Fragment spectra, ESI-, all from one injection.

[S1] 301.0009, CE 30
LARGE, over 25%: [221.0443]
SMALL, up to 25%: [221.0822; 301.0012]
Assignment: Ion formula probably C11H9O8S-. Estimated probability 0.82. Eluted at 1.0 min.
Assigned peaks: 301.0012 C11H9O8S- (precursor); 221.0443 C11H9O5- (SO3 lost)

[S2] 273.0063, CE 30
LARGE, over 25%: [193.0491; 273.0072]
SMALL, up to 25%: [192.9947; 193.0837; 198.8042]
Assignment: C10H9O7S-; most likely C10H10O7S as [M-H]-. No structure assigned. Estimated probability 0.74. Eluted at 0.9 min.
Assigned peaks: 273.0072 C10H9O7S- (precursor); 193.0491 C10H9O4- (SO3 lost); 192.9947 C9H5O3S- (CH4O4 lost)

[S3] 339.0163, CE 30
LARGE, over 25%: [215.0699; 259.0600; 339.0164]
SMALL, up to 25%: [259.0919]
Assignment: Ion formula probably C14H11O8S-. Estimated probability 0.76. Eluted at 0.9 min.
Assigned peaks: 339.0164 C14H11O8S- (precursor); 259.0600 C14H11O5- (SO3 lost); 215.0699 C13H11O3-

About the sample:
Species: Homo sapiens
Instrument: Thermo Q Exactive Plus Orbitrap
This injection: material: jejunum lumen supernatant; method: HILIC, negative mode; time: time point 16; factor: Time point 16
Data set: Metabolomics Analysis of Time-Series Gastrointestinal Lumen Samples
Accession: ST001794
